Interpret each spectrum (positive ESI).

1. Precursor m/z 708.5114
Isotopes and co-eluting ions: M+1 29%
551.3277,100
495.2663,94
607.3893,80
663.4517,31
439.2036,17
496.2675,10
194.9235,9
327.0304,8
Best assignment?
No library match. Candidate ion formulas, none certain: C44H71NO4P+, score 0.22. Losses from the precursor: C2H7N to 663.4517. Observed at 14.8 min. CE 30.

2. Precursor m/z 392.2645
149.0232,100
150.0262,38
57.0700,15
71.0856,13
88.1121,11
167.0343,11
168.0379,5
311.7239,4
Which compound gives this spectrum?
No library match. No confident formula. By mass alone: 88.1121 C5H14N+, 71.0856 C5H11+, 57.0700 C4H9+. The spectrum may be mixed. Observed at 14.8 min. CE 30.

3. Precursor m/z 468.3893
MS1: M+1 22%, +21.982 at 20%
133.0859,100
89.0597,67
283.1754,51 <C12H27O7+>
305.8735,32
Annotation?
Ion C24H54NO7+, likely [M+NH4]+ of C24H50O7; structure open. Confidence 0.72. Observed at 14.8 min. CE 30.
Chance of each structure for C24H50O7 [M+NH4]+: Hexaethylene glycol monododecyl ether, CCCCCCCCCCCCOCCOCCOCCOCCOCCOCCO 0.26 | other 0.74

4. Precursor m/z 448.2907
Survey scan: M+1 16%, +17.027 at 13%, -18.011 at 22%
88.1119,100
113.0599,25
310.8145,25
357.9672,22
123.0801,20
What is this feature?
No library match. Candidate ion formulas, none certain: C22H42NO8+, score 0.60. If C22H42NO8+: peaks explained: 123.0801 C8H11O+, 113.0599 C6H9O2+. Observed at 14.8 min. CE 30.

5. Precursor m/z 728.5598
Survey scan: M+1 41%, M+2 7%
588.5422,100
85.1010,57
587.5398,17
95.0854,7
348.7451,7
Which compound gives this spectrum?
Composition C41H79NO7P+; not identified further. A better scan would help confirm this. Observed at 14.8 min. CE 30.

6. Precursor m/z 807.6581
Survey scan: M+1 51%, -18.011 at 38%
184.0732,100 <C5H15NO4P+>
184.0525,5
86.0970,3
607.6093,3
272.9601,2
What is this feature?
Best ion formula, uncertain: C44H92N2O8P+. Confidence 0.66. Observed at 14.9 min. CE 30.

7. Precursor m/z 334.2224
97.0647,100 <C6H9O+>
101.0597,80 <C5H9O2+>
112.1542,50
250.0533,48
114.0882,46
Annotation?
Best ion formula, uncertain: C16H32NO6+. Confidence 0.60. The spectrum may be mixed. Observed at 14.9 min. CE 30.

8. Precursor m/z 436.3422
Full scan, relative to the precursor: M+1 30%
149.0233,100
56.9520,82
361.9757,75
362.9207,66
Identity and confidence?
Best ion formula, uncertain: C26H46NO4+. Much of the strong signal is not assigned to this ion. Observed at 14.9 min. CE 30.

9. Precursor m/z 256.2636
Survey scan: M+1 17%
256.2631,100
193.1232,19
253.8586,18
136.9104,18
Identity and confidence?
Best ion formula, uncertain: C16H34NO+. Another ion of the same compound would help confirm this. Observed at 14.9 min. CE 30.

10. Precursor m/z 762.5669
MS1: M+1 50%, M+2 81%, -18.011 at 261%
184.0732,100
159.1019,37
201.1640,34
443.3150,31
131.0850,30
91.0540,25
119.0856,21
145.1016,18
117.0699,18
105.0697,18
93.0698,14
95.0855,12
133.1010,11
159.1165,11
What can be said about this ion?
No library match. No confident formula. By mass alone: 159.1165 C12H15+, 133.1010 C10H13+, 131.0850 C10H11+, 119.0856 C9H11+, 117.0699 C9H9+, 105.0697 C8H9+, 95.0855 C7H11+, 93.0698 C7H9+, 91.0540 C7H7+. Commonly read as 91.0540 (benzyl or tropylium), though other structures fit. Observed at 14.9 min. CE 30.

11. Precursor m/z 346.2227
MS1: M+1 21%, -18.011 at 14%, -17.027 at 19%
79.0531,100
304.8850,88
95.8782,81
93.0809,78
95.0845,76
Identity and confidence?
Best ion formula, uncertain: C17H32NO6+. A better scan would help confirm this. Much of the strong signal is not assigned to this ion. Observed at 14.9 min. CE 30.

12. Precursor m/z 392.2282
149.0232,100 <C8H5O3+>
150.0265,39
71.0856,16 <C5H11+>
167.0334,11 <C8H7O4+>
57.0699,11 <C4H9+>
88.1120,10
97.0645,6 <C6H9O+>
99.0443,5 <C5H7O2+>
123.0804,5 <C8H11O+>
Best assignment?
Best ion formula, uncertain: C18H34NO8+. This spectrum alone may not be enough to confirm it. Confidence 0.69. The spectrum may be mixed. Observed at 14.9 min. CE 30.

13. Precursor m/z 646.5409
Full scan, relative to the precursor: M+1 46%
339.2923,100 <C24H37N+•>
88.1122,81
622.6271,75
337.2764,70 <C24H35N+•>
136.1380,65
What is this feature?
Best ion formula, uncertain: C40H72NO5+. A better scan would help confirm this. Confidence 0.69. Observed at 14.9 min. CE 30.

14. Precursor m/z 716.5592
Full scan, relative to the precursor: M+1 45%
577.5426,100
85.1013,41 <C6H13+>
576.5478,30 <C34H75NO3P+>
575.5466,16
151.1462,15
313.7927,13
187.8250,12
Annotation?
Best ion formula, uncertain: C40H79NO7P+. Observed at 14.9 min. CE 30.

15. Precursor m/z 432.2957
88.1120,100 <C5H14N+>
159.0663,26
82.8813,26
102.1281,25 <C6H16N+>
349.0335,25
175.1540,23
237.0642,21
Which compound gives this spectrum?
Best ion formula, uncertain: C22H42NO7+. A better scan would help confirm this. Confidence 0.88. The spectrum may be mixed. Observed at 14.9 min. CE 30.

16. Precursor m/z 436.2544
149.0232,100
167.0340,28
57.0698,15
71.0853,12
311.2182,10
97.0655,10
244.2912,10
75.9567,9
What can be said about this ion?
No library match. No confident formula. By mass alone: 71.0853 C5H11+, 57.0698 C4H9+. The spectrum may be mixed. Observed at 14.9 min. CE 30.

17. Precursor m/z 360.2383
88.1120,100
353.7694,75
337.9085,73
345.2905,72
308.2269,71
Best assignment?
Best ion formula, uncertain: C18H34NO6+. A better scan would help confirm this. Much of the strong signal is not assigned to this ion. The spectrum may be mixed. Observed at 14.9 min. CE 30.

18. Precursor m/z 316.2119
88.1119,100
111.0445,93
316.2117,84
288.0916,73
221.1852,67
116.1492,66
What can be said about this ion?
Composition C16H30NO5+; not identified further. A better scan would help confirm this. The spectrum may be mixed. Observed at 14.9 min. CE 30.

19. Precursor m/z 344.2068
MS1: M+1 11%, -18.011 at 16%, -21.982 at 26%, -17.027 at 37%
88.1122,100 <C5H14N+>
99.0436,36 <C5H7O2+>
91.9689,36
264.8174,32
134.0950,31
What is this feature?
Best ion formula, uncertain: C17H30NO6+. Another ion of the same compound would help confirm this. Confidence 0.70. Observed at 14.9 min. CE 30.

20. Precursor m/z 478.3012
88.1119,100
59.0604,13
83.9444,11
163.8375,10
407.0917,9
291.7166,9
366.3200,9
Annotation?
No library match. No confident formula. By mass alone: 88.1119 C5H14N+, 59.0604 C2H7N2+. The spectrum may be mixed. Observed at 14.9 min. CE 30.

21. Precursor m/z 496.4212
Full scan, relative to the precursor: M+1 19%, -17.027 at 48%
133.0858,100
89.0596,88
71.0854,46 <C5H11+>
283.1737,45 <C12H27O7+>
101.0959,34 <C6H13O+>
Which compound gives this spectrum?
Ion C26H58NO7+, likely [M+NH4]+ of C26H54O7; structure open. A better scan would help confirm this. Confidence 0.85. Observed at 14.9 min. CE 30.
Chance of each structure for C26H54O7 [M+NH4]+: 3,6,9,12,15,18-Hexaoxadotriacontan-1-ol, CCCCCCCCCCCCCCOCCOCCOCCOCCOCCOCCO 0.28 | CCCCCCCCCCCCC(C)OCCOCCOCCOCCOCCOCCO (in silico) 0.05 | other 0.67

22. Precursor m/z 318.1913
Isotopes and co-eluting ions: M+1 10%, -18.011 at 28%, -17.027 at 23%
115.0752,100 <C6H11O2+>
99.0444,86 <C5H7O2+>
95.0857,75 <C7H11+>
80.0493,74
What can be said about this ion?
Best ion formula, uncertain: C15H28NO6+. A better scan would help confirm this. Confidence 0.87. Observed at 14.9 min. CE 30.

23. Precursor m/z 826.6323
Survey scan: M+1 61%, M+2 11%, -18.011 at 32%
184.0732,100 <C5H15NO4P+>
Identity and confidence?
Best ion formula, uncertain: C47H89NO8P+. Likely class: Glycerophospholipids. Confidence 0.84. Observed at 14.9 min. CE 30.

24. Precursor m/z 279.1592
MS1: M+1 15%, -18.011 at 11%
149.0232,100 <C8H5O3+>
205.9800,6
64.0881,6
What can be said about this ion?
Best ion formula, uncertain: C16H23O4+. Likely class: Benzene and substituted derivatives. Confidence 0.89. Observed at 14.9 min. CE 30.
Chance of each structure for C16H22O4 [M+H]+: Dibutyl phthalate, CCCCOC(=O)c1ccccc1C(=O)OCCCC 0.26 | Diisobutyl phthalate, CC(C)COC(=O)c1ccccc1C(=O)OCC(C)C 0.06 | Octyl hydrogen phthalate, CCCCCCCCOC(=O)c1ccccc1C(=O)O 0.04 | other 0.64

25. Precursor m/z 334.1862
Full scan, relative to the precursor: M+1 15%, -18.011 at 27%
97.0645,100 <C6H9O+>
101.0599,46 <C5H9O2+>
115.0750,45 <C6H11O2+>
113.0595,41 <C6H9O2+>
72.0686,33
160.0912,31
Which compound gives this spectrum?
Ion C15H28NO7+, likely [M+NH4]+ of C15H24O7; structure open. Confidence 0.76. Observed at 14.9 min. CE 30.

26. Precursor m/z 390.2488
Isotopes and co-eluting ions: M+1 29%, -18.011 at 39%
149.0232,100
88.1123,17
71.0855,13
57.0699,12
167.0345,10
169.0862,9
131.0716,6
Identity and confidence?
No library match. No confident formula. By mass alone: 88.1123 C5H14N+, 71.0855 C5H11+, 57.0699 C4H9+. Observed at 14.9 min. CE 30.

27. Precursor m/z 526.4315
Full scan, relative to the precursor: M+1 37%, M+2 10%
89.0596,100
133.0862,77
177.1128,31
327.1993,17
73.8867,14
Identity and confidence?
Best ion formula, uncertain: C27H60NO8+. Likely class: Organooxygen compounds. Confidence 0.62. Observed at 14.9 min. CE 30.

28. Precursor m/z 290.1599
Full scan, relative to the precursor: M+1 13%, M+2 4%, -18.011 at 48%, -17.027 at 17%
169.0863,100 <C9H13O3+>
187.9794,32
124.0007,30
167.1081,28
116.9843,25
Which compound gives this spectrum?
Ion C13H24NO6+, likely [M+NH4]+ of C13H20O6; structure open. A better scan would help confirm this. Confidence 0.79. Observed at 14.9 min. CE 30.

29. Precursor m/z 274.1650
193.1216,100 <C12H17O2+ (loss of CH7NO3)>
221.1163,89 <C13H17O3+ (loss of 2 H2O + NH3)>
223.8343,70
Best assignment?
Best ion formula, uncertain: C13H24NO5+. A better scan would help confirm this. Confidence 0.83. The spectrum may be mixed. Observed at 14.9 min. CE 30.

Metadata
Sample origin: Caenorhabditis elegans
Acquired on: Thermo Orbitrap ID-X Tribrid
Sample metadata: medium: NGM plates with OP50, 51 mM NaCl; time: day 1 adult; genotype: osm-8(dr170) ptr-23(dr180) double mutant; material: whole worms (day 1 adults); method: positive mode lipidomics, C18; sample source: C.Elegans tissue
Title: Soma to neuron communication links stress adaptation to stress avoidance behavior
